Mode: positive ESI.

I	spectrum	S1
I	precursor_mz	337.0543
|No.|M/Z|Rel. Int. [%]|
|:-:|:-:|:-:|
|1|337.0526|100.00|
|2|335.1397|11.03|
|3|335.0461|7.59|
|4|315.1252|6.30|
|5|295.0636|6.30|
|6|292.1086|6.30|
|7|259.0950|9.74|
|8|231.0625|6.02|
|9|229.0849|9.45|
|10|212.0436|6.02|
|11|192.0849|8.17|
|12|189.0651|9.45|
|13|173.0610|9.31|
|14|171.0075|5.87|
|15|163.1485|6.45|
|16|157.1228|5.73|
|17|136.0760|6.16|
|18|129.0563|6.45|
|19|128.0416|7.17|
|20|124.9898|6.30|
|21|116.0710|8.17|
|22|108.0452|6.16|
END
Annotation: Best ion formula, uncertain: C13H14NaO9+. Another ion of the same compound would help confirm this. Retention 0.6 min.

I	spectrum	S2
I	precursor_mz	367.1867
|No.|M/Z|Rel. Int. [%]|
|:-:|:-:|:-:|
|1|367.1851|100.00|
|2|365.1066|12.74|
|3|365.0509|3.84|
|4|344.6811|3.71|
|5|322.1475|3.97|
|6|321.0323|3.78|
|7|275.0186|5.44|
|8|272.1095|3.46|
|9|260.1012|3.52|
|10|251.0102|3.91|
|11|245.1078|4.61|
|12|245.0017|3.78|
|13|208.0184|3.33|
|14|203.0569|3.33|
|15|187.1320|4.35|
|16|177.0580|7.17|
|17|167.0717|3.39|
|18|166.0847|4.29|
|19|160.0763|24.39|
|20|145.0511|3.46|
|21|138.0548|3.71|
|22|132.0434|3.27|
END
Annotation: Best ion formula, uncertain: C18H27N2O6+. Retention 0.6 min.

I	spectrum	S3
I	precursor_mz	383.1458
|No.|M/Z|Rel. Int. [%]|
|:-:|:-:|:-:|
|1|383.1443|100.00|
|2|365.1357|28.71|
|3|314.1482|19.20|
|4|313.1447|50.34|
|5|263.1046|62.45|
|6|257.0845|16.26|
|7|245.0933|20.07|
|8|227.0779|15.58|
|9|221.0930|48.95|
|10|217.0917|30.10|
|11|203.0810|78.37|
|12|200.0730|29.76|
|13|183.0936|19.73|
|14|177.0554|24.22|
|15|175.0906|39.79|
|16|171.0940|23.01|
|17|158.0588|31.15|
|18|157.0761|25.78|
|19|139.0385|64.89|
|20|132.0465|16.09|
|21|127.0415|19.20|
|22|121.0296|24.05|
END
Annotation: Ion formula C17H23N2O8+; adduct and structure open. A better scan would help confirm this. Retention 0.7 min.

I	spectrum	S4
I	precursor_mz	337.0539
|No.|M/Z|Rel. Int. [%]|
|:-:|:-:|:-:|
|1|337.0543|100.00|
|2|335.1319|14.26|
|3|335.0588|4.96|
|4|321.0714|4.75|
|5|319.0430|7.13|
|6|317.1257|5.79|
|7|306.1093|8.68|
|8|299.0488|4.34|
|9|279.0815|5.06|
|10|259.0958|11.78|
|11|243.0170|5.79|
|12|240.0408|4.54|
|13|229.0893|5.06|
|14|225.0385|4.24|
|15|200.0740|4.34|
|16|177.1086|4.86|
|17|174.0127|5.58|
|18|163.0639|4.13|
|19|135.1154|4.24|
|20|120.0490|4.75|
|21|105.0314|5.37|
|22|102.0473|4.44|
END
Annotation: Best ion formula, uncertain: C13H14NaO9+. Retention 0.7 min.

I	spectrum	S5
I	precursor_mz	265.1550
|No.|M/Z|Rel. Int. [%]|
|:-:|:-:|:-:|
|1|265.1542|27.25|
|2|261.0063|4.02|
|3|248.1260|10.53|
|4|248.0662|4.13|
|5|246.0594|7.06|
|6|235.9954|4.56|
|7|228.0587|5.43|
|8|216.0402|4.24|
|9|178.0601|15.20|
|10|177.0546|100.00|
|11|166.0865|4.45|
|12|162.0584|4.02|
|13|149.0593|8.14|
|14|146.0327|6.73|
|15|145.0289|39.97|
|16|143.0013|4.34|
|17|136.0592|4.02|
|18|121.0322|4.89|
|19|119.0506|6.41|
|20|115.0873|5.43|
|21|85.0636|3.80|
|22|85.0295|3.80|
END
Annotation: [M+H]+ of C14H20N2O3; probably Feruloylputrescine, COc1cc(C=CC(=O)NCCCCN)ccc1O or a near isomer. Retention 0.7 min.
Fragment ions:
115.0873: C5H11N2O+ (C9H10O2 lost)
145.0289: C9H5O2+ (C5H16N2O lost)
149.0593: C9H9O2+ (C5H12N2O lost)
166.0865: C9H12NO2+ (C5H9NO lost)
177.0546: C10H9O3+ (C4H12N2 lost)
265.1542: C14H21N2O3+ (precursor)
Possible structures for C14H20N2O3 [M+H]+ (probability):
0.43 Feruloylputrescine, COc1cc(C=CC(=O)NCCCCN)ccc1O
0.09 COc1ccc(C=CC(=O)NCCCCN)cc1O
0.48 other

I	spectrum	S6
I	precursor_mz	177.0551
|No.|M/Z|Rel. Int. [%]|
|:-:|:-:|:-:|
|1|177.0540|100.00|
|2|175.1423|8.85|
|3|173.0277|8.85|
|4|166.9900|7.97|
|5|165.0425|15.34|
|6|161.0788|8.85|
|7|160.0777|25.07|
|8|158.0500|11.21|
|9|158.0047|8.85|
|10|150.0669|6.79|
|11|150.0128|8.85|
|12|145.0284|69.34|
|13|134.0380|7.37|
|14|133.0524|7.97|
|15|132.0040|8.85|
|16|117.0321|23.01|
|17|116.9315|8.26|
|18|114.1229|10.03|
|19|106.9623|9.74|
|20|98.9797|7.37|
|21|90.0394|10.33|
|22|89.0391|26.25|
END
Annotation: Ion formula C10H9O3+; adduct and structure open. Possibly formed in the source. Retention 0.7 min.

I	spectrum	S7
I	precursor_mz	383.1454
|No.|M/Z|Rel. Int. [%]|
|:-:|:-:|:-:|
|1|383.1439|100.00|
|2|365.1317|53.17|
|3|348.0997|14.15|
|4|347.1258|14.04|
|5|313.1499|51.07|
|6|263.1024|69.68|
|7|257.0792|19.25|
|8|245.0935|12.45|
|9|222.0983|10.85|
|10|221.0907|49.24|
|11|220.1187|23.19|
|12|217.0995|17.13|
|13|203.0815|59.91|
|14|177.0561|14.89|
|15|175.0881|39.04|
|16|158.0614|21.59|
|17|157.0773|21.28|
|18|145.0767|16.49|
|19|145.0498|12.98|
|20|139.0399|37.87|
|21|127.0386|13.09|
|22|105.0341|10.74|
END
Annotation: Ion formula C17H23N2O8+; adduct and structure open. A better scan would help confirm this. Retention 0.7 min.

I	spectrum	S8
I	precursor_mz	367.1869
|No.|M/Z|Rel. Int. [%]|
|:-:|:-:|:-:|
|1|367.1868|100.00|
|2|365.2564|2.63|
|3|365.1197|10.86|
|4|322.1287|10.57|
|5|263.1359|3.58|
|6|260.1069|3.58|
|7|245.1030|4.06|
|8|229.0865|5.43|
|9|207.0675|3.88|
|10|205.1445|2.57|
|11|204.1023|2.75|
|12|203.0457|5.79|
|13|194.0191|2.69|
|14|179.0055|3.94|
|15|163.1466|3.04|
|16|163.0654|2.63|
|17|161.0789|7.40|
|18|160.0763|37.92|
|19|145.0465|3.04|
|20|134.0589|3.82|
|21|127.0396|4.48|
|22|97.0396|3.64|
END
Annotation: Best ion formula, uncertain: C18H27N2O6+. Retention 0.7 min.
Fragment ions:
97.0396: C4H5N2O+
127.0396: C6H7O3+
160.0763: C10H10NO+
204.1023: C12H14NO2+ (C6H13NO4 lost)
205.1445: C10H21O4+ (C8H6N2O2 lost)
245.1030: C11H17O6+ (C7H10N2 lost)
322.1287: C16H20NO6+ (C2H7N lost)
367.1868: C18H27N2O6+ (precursor)
Possible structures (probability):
0.14 CN(C)CCc1c[nH]c2ccc(OC3OC(CO)C(O)C(O)C3O)cc12 as [M+H]+
0.03 CCOC(=O)C1(C(=O)OCC)C(c2ccccc2)CC(O)N1C(C)=O as [M+NH4]+
0.83 other

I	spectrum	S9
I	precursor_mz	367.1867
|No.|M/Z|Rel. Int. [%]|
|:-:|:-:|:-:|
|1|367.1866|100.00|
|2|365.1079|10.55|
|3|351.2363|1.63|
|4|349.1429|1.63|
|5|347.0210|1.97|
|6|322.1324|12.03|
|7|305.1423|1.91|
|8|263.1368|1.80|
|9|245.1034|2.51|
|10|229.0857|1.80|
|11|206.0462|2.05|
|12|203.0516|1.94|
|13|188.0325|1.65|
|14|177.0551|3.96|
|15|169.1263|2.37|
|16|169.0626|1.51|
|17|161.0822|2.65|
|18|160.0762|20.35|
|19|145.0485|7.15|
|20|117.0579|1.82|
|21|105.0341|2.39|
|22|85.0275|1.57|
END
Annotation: Likely formula C18H26N2O6 ([M+H]+, ion C18H27N2O6+). Retention 0.7 min.

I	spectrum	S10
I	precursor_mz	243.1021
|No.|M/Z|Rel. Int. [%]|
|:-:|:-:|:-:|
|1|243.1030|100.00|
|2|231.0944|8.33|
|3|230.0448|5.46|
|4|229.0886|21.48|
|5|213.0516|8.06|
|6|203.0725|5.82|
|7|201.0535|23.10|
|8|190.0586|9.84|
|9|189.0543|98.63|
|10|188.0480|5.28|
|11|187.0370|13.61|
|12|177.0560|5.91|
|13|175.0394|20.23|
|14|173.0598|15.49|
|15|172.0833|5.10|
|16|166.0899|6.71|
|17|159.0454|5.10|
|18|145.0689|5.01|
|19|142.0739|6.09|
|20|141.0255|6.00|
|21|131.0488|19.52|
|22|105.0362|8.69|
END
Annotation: Likely formula C15H14O3 ([M+H]+, ion C15H15O3+). A better scan would help confirm this. Retention 0.7 min.
Fragment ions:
131.0488: C9H7O+ (C6H8O2 lost)
173.0598: C11H9O2+ (C4H6O lost)
175.0394: C10H7O3+ (C5H8 lost)
189.0543: C11H9O3+ (C4H6 lost)
243.1030: C15H15O3+ (precursor)

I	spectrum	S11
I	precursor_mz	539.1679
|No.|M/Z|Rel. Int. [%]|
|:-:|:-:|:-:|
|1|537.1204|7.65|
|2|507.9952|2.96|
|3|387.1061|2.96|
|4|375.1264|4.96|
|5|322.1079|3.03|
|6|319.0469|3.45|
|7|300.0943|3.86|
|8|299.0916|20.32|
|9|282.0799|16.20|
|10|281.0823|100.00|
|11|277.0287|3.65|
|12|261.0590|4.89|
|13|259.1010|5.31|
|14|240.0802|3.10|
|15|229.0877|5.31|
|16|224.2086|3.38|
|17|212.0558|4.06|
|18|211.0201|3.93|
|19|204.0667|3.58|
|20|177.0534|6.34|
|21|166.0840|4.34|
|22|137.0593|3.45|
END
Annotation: Ion formula C30H28NaO8+; adduct and structure open. Retention 0.7 min.

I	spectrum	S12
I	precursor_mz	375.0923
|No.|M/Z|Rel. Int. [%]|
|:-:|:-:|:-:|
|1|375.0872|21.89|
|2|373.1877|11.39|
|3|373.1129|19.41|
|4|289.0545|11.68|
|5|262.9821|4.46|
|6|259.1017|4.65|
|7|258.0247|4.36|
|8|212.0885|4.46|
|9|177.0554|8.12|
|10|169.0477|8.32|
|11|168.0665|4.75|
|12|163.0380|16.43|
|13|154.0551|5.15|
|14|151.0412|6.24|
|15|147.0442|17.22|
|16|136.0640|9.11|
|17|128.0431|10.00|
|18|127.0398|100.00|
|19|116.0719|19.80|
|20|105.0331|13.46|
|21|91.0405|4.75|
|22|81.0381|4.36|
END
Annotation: Best ion formula, uncertain: C15H19O11+. A better scan would help confirm this. Retention 0.7 min.
Fragment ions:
105.0331: C7H5O+
127.0398: C6H7O3+
147.0442: C9H7O2+
177.0554: C10H9O3+ (C5H10O8 lost)
289.0545: C11H13O9+ (C4H6O2 lost)

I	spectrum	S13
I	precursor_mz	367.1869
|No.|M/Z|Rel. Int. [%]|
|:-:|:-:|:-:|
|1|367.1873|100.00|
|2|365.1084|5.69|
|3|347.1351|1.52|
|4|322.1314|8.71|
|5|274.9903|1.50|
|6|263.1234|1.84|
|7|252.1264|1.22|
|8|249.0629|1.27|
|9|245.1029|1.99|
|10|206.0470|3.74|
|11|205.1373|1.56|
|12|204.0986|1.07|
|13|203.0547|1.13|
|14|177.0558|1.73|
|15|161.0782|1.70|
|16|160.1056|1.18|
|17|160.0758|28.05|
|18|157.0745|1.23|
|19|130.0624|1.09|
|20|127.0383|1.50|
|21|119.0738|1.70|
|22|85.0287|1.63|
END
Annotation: Likely formula C18H26N2O6 ([M+H]+, ion C18H27N2O6+). A better scan would help confirm this. Retention 0.7 min.
Fragment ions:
85.0287: C4H5O2+
127.0383: C6H7O3+
160.0758: C10H10NO+
203.0547: C8H11O6+ (C10H16N2 lost)
245.1029: C11H17O6+ (C7H10N2 lost)
263.1234: C10H19N2O6+ (C8H8 lost)
367.1873: C18H27N2O6+ (precursor)
Possible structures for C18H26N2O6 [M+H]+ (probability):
0.48 CN(C)CCc1c[nH]c2ccc(OC3OC(CO)C(O)C(O)C3O)cc12
0.17 CN(C)CCc1c[nH]c2cc(OC3OC(CO)C(O)C(O)C3O)ccc12
0.35 other

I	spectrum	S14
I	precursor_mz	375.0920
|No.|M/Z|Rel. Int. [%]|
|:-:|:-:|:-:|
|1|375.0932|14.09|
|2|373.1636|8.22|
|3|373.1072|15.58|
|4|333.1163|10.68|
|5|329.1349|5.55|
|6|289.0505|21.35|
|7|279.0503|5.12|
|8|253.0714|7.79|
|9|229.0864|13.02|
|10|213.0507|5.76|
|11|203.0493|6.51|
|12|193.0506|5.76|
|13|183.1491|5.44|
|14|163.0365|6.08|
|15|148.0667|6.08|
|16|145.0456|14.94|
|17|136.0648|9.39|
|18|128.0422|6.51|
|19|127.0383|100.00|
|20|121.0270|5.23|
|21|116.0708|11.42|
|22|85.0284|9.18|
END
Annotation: Best ion formula, uncertain: C15H19O11+. A better scan would help confirm this. Retention 0.7 min.
Fragment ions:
85.0284: C4H5O2+
127.0383: C6H7O3+
193.0506: C10H9O4+ (C5H10O7 lost)
229.0864: C14H13O3+ (CH6O8 lost)
253.0714: C12H13O6+ (C3H6O5 lost)
279.0503: C13H11O7+ (C2H8O4 lost)
375.0932: C15H19O11+ (precursor)

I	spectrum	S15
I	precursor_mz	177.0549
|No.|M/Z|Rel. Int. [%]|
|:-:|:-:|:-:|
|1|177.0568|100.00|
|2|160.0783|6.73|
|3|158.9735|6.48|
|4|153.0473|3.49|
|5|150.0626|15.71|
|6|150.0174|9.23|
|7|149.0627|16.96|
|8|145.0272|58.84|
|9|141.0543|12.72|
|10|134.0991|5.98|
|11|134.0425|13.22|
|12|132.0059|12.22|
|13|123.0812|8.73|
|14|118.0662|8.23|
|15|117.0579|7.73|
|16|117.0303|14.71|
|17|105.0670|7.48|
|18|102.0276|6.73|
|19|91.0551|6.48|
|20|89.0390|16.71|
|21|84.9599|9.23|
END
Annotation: Mass differences fit C3H2O3 to 91.0551. By mass alone: 89.0390 C7H5+. Retention 0.7 min.

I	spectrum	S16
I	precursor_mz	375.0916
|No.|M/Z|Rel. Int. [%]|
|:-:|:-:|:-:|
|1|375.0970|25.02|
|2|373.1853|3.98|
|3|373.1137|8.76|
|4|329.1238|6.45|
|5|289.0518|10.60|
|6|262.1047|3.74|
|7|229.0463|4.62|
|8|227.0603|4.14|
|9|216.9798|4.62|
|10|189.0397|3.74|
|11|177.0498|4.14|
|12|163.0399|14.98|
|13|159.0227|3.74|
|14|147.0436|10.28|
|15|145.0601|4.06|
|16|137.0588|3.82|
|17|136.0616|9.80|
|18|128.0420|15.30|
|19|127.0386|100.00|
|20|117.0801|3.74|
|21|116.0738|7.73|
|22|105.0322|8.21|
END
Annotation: Best ion formula, uncertain: C15H19O11+. A better scan would help confirm this. Retention 0.8 min.
Fragment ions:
127.0386: C6H7O3+
147.0436: C9H7O2+
163.0399: C9H7O3+
375.0970: C15H19O11+ (precursor)

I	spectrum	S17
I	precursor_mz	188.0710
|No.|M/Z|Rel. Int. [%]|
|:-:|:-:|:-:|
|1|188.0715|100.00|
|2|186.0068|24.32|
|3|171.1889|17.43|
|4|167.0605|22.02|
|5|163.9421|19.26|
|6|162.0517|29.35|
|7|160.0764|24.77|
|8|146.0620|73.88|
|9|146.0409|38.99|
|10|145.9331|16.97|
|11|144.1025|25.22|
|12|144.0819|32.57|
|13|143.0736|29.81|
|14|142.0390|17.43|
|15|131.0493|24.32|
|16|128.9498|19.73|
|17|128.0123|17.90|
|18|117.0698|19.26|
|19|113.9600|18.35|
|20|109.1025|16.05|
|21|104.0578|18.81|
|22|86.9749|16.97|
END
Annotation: Best ion formula, uncertain: C11H10NO2+. Some main peaks are unassigned, so the spectrum may be mixed. Retention 0.8 min.

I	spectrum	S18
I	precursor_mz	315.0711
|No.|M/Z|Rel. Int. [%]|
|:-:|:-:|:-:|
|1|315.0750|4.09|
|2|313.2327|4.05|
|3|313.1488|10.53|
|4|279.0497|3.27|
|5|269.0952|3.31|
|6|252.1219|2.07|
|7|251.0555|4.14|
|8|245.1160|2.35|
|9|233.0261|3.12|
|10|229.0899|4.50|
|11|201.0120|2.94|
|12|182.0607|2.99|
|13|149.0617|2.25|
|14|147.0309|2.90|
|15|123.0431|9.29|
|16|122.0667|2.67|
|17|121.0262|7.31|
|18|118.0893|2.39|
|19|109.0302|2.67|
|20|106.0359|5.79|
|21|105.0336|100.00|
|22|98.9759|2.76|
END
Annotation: Best ion formula, uncertain: C13H15O9+. Another ion of the same compound would help confirm this. Retention 0.8 min.
Fragment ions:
105.0336: C7H5O+
251.0555: C12H11O6+ (CH2O2 + H2O lost)
315.0750: C13H15O9+ (precursor)

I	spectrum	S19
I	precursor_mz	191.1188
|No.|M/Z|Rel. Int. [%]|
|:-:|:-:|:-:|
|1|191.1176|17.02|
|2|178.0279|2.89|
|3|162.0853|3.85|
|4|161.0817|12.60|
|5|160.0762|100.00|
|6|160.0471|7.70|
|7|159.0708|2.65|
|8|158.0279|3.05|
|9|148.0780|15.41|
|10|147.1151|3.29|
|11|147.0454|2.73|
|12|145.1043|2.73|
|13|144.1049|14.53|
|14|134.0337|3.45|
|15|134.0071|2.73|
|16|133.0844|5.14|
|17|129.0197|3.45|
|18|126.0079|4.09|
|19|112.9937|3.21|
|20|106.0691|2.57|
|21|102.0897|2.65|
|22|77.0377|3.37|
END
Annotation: Likely formula C11H14N2O ([M+H]+, ion C11H15N2O+). A better scan would help confirm this. Retention 0.8 min.
Fragment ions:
160.0762: C10H10NO+ (CH5N lost)
191.1176: C11H15N2O+ (precursor)
Possible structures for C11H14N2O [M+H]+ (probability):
0.30 N-Methylserotonin, CNCCc1c[nH]c2ccc(O)cc12
0.17 Norpsilocin, CNCCc1c[nH]c2cccc(O)c12
0.53 other

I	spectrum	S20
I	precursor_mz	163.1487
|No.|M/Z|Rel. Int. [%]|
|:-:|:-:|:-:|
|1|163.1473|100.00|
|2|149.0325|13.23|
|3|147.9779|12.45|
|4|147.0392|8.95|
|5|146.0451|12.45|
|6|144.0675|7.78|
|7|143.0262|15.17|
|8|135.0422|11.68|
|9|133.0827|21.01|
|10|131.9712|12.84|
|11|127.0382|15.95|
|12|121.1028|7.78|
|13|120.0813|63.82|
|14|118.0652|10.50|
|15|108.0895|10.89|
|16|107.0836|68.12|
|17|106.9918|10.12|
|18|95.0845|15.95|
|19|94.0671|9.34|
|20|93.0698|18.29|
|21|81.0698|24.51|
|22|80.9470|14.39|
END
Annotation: Mass differences fit C3H6 to 121.1028. By mass alone: 93.0698 C7H9+, 81.0698 C6H9+. Retention 0.8 min.

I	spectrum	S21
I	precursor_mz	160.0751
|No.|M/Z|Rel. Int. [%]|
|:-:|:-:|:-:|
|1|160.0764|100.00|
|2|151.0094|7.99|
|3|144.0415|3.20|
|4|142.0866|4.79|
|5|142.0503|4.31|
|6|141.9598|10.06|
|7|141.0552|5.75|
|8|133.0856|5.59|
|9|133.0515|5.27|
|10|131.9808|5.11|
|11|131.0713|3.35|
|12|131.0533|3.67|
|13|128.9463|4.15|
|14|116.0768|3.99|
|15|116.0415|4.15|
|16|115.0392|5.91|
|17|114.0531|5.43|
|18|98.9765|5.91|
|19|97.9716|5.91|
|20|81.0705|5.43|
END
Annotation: Best ion formula, uncertain: C10H10NO+. A better scan would help confirm this. Retention 0.8 min.

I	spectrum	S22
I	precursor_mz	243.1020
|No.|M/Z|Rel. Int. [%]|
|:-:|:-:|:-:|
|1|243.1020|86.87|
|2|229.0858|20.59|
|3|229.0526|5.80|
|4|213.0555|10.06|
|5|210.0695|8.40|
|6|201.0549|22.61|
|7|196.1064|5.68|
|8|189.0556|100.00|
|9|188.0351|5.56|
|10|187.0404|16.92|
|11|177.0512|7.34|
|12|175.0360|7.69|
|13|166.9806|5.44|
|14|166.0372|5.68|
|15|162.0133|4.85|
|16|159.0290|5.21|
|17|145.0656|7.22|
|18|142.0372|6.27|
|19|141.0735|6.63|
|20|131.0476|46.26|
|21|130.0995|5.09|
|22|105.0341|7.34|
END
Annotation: Ion formula C15H15O3+; adduct and structure open. Class: Coumarins and derivatives. Retention 0.8 min.
Fragment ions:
105.0341: C7H5O+ (C8H10O2 lost)
145.0656: C10H9O+ (C5H6O2 lost)
189.0556: C11H9O3+ (C4H6 lost)
201.0549: C12H9O3+ (C3H6 lost)
213.0555: C13H9O3+ (C2H6 lost)
229.0858: C14H13O3+ (CH2 lost)
243.1020: C15H15O3+ (precursor)
Possible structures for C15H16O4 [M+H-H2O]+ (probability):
0.20 Auraptenol, C=C(C)C(O)Cc1c(OC)ccc2ccc(=O)oc12
0.80 other

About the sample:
Organism: Citrus sinensis
Acquired on: maXis 4G
Study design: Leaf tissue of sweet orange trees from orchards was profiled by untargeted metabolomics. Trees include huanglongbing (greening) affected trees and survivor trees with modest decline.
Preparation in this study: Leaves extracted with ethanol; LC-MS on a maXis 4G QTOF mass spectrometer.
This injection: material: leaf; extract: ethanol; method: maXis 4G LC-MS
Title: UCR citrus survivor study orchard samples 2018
